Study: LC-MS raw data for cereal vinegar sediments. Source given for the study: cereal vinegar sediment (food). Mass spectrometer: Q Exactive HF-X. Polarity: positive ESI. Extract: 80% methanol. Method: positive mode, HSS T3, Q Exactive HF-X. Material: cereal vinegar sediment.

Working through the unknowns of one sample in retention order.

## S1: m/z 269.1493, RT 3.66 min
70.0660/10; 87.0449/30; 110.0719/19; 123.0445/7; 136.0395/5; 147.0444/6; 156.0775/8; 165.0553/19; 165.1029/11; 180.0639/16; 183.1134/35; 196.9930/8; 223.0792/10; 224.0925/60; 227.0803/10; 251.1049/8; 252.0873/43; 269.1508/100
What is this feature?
Ion formula probably C13H21N2O4+.
Peaks: 269.1508: C13H21N2O4+ (precursor); 224.0925: C11H14NO4+ (C2H7N lost); 183.1134: C9H15N2O2+ (C4H6O2 lost); 165.1029: C9H13N2O+ (C4H8O3 lost); 165.0553: C9H9O3+ (C4H12N2O lost); 147.0444: C9H7O2+ (C4H14N2O2 lost); 136.0395: C7H6NO2+ (C6H15NO2 lost); 123.0445: C7H7O2+ (C6H14N2O2 lost); 87.0449: C4H7O2+ (C9H14N2O2 lost); 70.0660: C4H8N+ (C9H13NO4 lost)

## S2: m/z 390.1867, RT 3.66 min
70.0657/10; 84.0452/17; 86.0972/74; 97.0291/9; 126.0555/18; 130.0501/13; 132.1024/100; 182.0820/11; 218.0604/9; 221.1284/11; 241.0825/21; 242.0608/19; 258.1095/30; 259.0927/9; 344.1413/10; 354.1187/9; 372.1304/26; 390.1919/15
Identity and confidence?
Ion formula probably C16H28N3O8+.
Peaks: 390.1919: C16H28N3O8+ (precursor); 259.0927: C10H15N2O6+ (C6H13NO2 lost); 258.1095: C10H16N3O5+ (C6H12O3 lost); 241.0825: C10H13N2O5+ (C6H15NO3 lost); 182.0820: C9H12NO3+; 132.1024: C6H14NO2+; 130.0501: C5H8NO3+; 126.0555: C6H8NO2+; 97.0291: C5H5O2+; 86.0972: C5H12N+; 84.0452: C4H6NO+; 70.0657: C4H8N+

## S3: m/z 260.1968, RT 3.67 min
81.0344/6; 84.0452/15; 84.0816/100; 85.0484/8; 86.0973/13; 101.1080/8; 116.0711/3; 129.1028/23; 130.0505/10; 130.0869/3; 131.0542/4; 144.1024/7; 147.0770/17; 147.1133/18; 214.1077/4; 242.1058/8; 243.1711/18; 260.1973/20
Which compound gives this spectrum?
[M+H]+ of C12H25N3O3; probably H-Lys-Leu-OH, CC(C)CC(NC(=O)C(N)CCCCN)C(=O)O or a near isomer.
Structure candidates for C12H25N3O3 [M+H]+, most likely first: Lysyl-Isoleucine, CCC(C)C(NC(=O)C(N)CCCCN)C(=O)O 0.09; isoleucyl-lysine, CCC(C)C(N)C(=O)NC(CCCCN)C(=O)O 0.05; H-Lys-Leu-OH, CC(C)CC(NC(=O)C(N)CCCCN)C(=O)O 0.05; 6-amino-2-(2-aminohexanoylamino)hexanoic acid, CCCCC(N)C(=O)NC(CCCCN)C(=O)O 0.03; something else 0.78
Peaks: 260.1973: C12H26N3O3+ (precursor); 243.1711: C12H23N2O3+ (NH3 lost); 147.1133: C6H15N2O2+ (C6H11NO lost); 147.0770: C5H11N2O3+ (C7H15N lost); 144.1024: C7H14NO2+ (C5H12N2O lost); 130.0505: C5H8NO3+ (C7H18N2 lost); 129.1028: C6H13N2O+ (C6H13NO2 lost); 101.1080: C5H13N2+ (C7H13NO3 lost); 86.0973: C5H12N+ (C7H14N2O3 lost); 84.0816: C5H10N+ (C7H16N2O3 lost); 84.0452: C4H6NO+ (C8H20N2O2 lost); 81.0344: C5H5O+ (C7H21N3O2 lost)

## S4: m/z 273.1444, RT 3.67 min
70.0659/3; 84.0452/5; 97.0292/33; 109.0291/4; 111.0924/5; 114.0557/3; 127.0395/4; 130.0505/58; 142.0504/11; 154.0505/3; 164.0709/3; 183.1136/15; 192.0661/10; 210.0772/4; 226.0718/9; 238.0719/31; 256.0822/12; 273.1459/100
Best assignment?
Ion formula probably C12H21N2O5+. This ion alone may not settle the call.
Peaks: 273.1459: C12H21N2O5+ (precursor); 210.0772: C10H12NO4+ (C2H9NO lost); 192.0661: C10H10NO3+ (C2H11NO2 lost); 183.1136: C9H15N2O2+ (C3H6O3 lost); 164.0709: C9H10NO2+ (C3H11NO3 lost); 154.0505: C7H8NO3+ (C5H13NO2 lost); 142.0504: C6H8NO3+ (C6H13NO2 lost); 130.0505: C5H8NO3+ (C7H13NO2 lost); 127.0395: C6H7O3+ (C6H14N2O2 lost); 114.0557: C5H8NO2+ (C7H13NO3 lost); 111.0924: C6H11N2+ (C6H10O5 lost); 109.0291: C6H5O2+ (C6H16N2O3 lost); 97.0292: C5H5O2+ (C7H16N2O3 lost); 84.0452: C4H6NO+ (C8H15NO4 lost); 70.0659: C4H8N+

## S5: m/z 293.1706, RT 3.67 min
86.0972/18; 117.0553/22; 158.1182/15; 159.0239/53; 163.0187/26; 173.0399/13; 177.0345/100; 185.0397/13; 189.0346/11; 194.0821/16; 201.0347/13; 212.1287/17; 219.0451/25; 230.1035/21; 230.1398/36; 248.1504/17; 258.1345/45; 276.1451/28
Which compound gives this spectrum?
Ion C12H25N2O6+, likely [M+NH4]+ of C12H21NO6; structure open.

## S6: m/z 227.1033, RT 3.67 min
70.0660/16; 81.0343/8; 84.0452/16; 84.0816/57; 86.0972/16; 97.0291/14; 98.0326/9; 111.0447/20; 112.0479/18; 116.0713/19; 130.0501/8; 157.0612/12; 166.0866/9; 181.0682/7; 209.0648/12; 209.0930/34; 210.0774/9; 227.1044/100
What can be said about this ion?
Ion C10H15N2O4+, likely [M+H]+ of C10H14N2O4; structure open.
Peaks: 227.1044: C10H15N2O4+ (precursor); 210.0774: C10H12NO4+ (NH3 lost); 209.0930: C10H13N2O3+ (H2O lost); 166.0866: C9H12NO2+ (CH3NO2 lost); 157.0612: C6H9N2O3+ (C4H6O lost); 130.0501: C5H8NO3+ (C5H7NO lost); 116.0713: C5H10NO2+ (C5H5NO2 lost); 111.0447: C6H7O2+ (C4H8N2O2 lost); 97.0291: C5H5O2+ (C5H10N2O2 lost); 86.0972: C5H12N+ (C5H3NO4 lost); 84.0816: C5H10N+ (C5H5NO4 lost); 84.0452: C4H6NO+ (C6H9NO3 lost); 81.0343: C5H5O+ (C5H10N2O3 lost); 70.0660: C4H8N+ (C6H7NO4 lost)

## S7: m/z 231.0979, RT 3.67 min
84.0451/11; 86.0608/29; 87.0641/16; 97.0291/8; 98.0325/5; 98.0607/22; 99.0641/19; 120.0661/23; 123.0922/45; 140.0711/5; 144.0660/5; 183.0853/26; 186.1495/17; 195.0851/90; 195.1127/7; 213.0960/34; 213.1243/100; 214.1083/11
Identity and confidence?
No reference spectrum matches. No confident formula. Small ions: 140.0711 C7H10NO2+, 123.0922 C7H11N2+, 120.0661 C4H10NO3+, 98.0607 C5H8NO+, 97.0291 C5H5O2+, 86.0608 C4H8NO+, 84.0451 C4H6NO+.

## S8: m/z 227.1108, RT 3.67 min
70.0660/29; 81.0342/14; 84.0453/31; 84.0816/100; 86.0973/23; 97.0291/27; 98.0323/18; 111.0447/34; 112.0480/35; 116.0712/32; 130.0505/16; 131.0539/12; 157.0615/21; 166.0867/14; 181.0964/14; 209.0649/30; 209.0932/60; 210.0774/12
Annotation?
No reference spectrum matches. No confident formula. Small ions: 130.0505 C5H8NO3+, 116.0712 C5H10NO2+, 111.0447 C6H7O2+, 97.0291 C5H5O2+, 84.0453 C4H6NO+, 81.0342 C5H5O+, 70.0660 C4H8N+. Often a marker: 84.0453 (glutamate or glutamine fragment), 70.0660 (proline immonium); isomers are possible.

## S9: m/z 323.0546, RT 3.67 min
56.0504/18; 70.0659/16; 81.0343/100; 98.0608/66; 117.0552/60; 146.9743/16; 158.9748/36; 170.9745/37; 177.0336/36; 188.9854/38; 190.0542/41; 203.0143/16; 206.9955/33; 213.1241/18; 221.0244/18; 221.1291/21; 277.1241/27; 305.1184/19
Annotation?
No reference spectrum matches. Tentative formulas, best first: C10H15N2O8S+, score 0.18. Small ions: 117.0552 C5H9O3+, 98.0608 C5H8NO+, 81.0343 C5H5O+, 70.0659 C4H8N+, 56.0504 C3H6N+. Often a marker: 70.0659 (proline immonium); isomers are possible.

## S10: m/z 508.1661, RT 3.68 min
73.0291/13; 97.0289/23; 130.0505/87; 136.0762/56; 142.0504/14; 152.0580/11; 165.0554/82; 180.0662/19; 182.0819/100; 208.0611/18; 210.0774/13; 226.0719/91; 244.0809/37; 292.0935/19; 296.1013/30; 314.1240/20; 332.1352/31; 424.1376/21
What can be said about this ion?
Ion formula probably C20H30NO14+.
Peaks: 332.1352: C14H22NO8+ (C6H8O6 lost); 314.1240: C14H20NO7+ (C6H10O7 lost); 226.0719: C10H12NO5+; 210.0774: C10H12NO4+; 208.0611: C10H10NO4+; 182.0819: C9H12NO3+; 180.0662: C9H10NO3+; 165.0554: C9H9O3+; 142.0504: C6H8NO3+; 136.0762: C8H10NO+; 130.0505: C5H8NO3+; 97.0289: C5H5O2+; 73.0291: C3H5O2+

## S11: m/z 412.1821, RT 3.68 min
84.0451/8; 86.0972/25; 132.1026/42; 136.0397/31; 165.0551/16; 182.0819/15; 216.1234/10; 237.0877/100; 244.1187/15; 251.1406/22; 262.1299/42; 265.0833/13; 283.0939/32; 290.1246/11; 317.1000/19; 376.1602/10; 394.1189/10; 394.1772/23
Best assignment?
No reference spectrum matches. No confident formula. Small ions: 132.1026 C6H14NO2+, 86.0972 C5H12N+, 84.0451 C4H6NO+. Often a marker: 86.0972 (leucine or isoleucine immonium); isomers are possible.

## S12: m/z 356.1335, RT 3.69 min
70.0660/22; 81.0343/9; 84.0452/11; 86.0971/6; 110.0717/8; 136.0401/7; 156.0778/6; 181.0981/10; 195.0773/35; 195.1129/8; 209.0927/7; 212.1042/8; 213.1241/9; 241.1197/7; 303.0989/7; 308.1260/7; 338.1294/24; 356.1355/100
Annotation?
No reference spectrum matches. No confident formula. Small ions: 156.0778 C6H10N3O2+, 110.0717 C5H8N3+, 86.0971 C5H12N+, 84.0452 C4H6NO+, 81.0343 C5H5O+, 70.0660 C4H8N+. Often a marker: 110.0717 (histidine immonium), 86.0971 (leucine or isoleucine immonium), 84.0452 (glutamate or glutamine fragment); isomers are possible.

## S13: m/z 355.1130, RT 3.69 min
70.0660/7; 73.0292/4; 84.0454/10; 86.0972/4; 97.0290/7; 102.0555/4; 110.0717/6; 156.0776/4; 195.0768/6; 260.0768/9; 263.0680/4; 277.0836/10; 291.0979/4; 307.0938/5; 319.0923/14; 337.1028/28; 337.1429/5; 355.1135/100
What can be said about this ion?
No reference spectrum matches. No confident formula. Mass differences fit 2 H2O to 319.0923, CH2O2 + H2O to 291.0979. Small ions: 156.0776 C6H10N3O2+, 110.0717 C5H8N3+, 102.0555 C4H8NO2+, 97.0290 C5H5O2+, 86.0972 C5H12N+, 73.0292 C3H5O2+, 70.0660 C4H8N+. Often a marker: 110.0717 (histidine immonium), 86.0972 (leucine or isoleucine immonium), 70.0660 (proline immonium); isomers are possible.

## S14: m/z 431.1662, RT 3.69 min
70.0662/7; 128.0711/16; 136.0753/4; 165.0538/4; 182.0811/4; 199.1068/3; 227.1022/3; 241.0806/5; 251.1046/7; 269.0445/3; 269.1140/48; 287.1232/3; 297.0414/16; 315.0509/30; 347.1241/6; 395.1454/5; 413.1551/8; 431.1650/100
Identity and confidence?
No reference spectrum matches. No confident formula. Mass differences fit C6H10O5 to 269.1140, C6H12O6 to 251.1046. Small ions: 128.0711 C6H10NO2+.

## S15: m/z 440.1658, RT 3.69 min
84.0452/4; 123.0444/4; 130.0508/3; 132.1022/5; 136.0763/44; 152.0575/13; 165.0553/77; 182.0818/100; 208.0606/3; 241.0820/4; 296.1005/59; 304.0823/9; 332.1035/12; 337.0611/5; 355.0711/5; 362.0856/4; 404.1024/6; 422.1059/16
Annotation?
Ion C19H26N3O9+, likely [M+H]+ of C19H25N3O9; structure open.
Peaks: 304.0823: C15H14NO6+ (C4H12N2O3 lost); 296.1005: C13H16N2O6+•; 241.0820: C10H13N2O5+ (C9H13NO4 lost); 182.0818: C9H12NO3+; 165.0553: C9H9O3+; 136.0763: C8H10NO+; 132.1022: C6H14NO2+; 84.0452: C4H6NO+

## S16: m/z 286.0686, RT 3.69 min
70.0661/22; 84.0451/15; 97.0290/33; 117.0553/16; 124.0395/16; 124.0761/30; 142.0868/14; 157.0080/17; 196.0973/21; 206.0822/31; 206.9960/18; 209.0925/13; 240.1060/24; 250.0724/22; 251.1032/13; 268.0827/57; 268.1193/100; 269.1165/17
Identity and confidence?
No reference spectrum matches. No confident formula. Small ions: 142.0868 C7H12NO2+, 124.0761 C7H10NO+, 117.0553 C5H9O3+, 97.0290 C5H5O2+, 84.0451 C4H6NO+, 70.0661 C4H8N+. Often a marker: 70.0661 (proline immonium); isomers are possible.

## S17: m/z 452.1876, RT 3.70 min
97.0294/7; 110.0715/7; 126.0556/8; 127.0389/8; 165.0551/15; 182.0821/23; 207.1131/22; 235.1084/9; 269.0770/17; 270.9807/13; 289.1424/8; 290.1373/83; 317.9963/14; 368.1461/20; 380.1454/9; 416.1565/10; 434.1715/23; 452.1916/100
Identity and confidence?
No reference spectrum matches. No confident formula. Mass differences fit C6H10O5 to 290.1373. Small ions: 126.0556 C6H8NO2+, 110.0715 C5H8N3+, 97.0294 C5H5O2+.

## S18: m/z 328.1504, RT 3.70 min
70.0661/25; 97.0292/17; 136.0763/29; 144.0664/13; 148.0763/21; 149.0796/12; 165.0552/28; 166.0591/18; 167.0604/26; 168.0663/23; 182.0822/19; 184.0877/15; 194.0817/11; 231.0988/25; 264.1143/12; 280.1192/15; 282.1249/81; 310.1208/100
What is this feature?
Ion formula probably C14H22N3O6+. This ion alone may not settle the call.
Peaks: 231.0988: C9H15N2O5+ (C5H7NO lost); 194.0817: C10H12NO3+ (C4H10N2O3 lost); 184.0877: C11H10N3+ (C3H12O6 lost); 182.0822: C9H12NO3+ (C5H10N2O3 lost); 168.0663: C8H10NO3+ (C6H12N2O3 lost); 167.0604: C11H7N2+ (C3H15NO6 lost); 165.0552: C9H9O3+ (C5H13N3O3 lost); 148.0763: C9H10NO+ (C5H12N2O5 lost); 144.0664: C6H10NO3+ (C8H12N2O3 lost); 136.0763: C8H10NO+ (C6H12N2O5 lost); 97.0292: C5H5O2+; 70.0661: C4H8N+

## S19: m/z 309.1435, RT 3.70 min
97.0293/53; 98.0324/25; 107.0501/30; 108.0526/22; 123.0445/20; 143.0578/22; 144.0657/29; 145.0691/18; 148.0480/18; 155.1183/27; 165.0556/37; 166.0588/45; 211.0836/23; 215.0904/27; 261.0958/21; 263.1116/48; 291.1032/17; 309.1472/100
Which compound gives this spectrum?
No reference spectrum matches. No confident formula. Small ions: 155.1183 C8H15N2O+, 144.0657 C6H10NO3+, 123.0445 C7H7O2+, 107.0501 C7H7O+, 97.0293 C5H5O2+.

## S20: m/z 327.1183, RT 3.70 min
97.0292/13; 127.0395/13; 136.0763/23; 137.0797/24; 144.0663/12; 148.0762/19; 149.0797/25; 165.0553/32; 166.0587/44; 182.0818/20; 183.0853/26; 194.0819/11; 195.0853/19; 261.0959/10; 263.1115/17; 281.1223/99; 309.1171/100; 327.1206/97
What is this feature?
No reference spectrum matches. No confident formula. Small ions: 144.0663 C6H10NO3+, 136.0763 C8H10NO+, 127.0395 C6H7O3+, 97.0292 C5H5O2+. Often a marker: 136.0763 (tyrosine immonium); isomers are possible.

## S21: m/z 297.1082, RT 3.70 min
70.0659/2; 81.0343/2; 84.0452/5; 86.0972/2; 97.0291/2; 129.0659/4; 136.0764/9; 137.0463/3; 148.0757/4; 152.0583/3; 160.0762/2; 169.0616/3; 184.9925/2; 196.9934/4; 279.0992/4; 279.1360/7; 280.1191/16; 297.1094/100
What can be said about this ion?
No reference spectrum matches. No confident formula. Mass differences fit H2O to 279.0992. Small ions: 169.0616 C7H9N2O3+, 137.0463 C5H5N4O+, 136.0764 C8H10NO+, 129.0659 C5H9N2O2+, 97.0291 C5H5O2+, 86.0972 C5H12N+, 84.0452 C4H6NO+, 81.0343 C5H5O+, 70.0659 C4H8N+. Often a marker: 136.0764 (tyrosine immonium), 84.0452 (glutamate or glutamine fragment); isomers are possible.

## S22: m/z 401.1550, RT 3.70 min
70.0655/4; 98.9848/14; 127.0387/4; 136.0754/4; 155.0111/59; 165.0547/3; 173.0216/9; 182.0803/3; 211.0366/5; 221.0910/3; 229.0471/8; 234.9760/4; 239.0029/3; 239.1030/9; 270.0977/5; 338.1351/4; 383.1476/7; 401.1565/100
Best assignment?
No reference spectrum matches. No confident formula. Mass differences fit C6H10O5 to 239.1030. Small ions: 70.0655 C4H8N+.

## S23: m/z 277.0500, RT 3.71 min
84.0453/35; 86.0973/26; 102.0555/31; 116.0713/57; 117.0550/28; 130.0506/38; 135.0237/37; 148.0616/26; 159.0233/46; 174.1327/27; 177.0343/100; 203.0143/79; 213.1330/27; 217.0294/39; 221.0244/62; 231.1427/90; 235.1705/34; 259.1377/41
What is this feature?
Reads as metal adduct ion.

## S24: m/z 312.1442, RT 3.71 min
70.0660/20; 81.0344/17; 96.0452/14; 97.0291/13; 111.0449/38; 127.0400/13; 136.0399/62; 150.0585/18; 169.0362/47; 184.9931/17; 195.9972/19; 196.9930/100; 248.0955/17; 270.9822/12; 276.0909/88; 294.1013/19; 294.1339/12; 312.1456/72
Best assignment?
Ion formula probably C15H22NO6+. A better scan would help confirm this.

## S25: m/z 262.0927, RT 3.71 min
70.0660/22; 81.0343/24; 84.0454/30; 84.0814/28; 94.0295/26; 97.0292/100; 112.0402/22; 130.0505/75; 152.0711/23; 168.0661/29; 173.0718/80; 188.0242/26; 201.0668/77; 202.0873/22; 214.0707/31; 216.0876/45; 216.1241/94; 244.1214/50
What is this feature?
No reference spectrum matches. No confident formula. Mass differences fit CH2O2 to 216.0876, C5H8O4 to 130.0505. Small ions: 168.0661 C8H10NO3+, 152.0711 C8H10NO2+, 130.0505 C5H8NO3+, 112.0402 C5H6NO2+, 97.0292 C5H5O2+, 94.0295 C5H4NO+, 84.0814 C5H10N+, 84.0454 C4H6NO+, 81.0343 C5H5O+, 70.0660 C4H8N+. Often a marker: 84.0814 (lysine or pipecolate immonium), 84.0454 (glutamate or glutamine fragment), 70.0660 (proline immonium); isomers are possible.
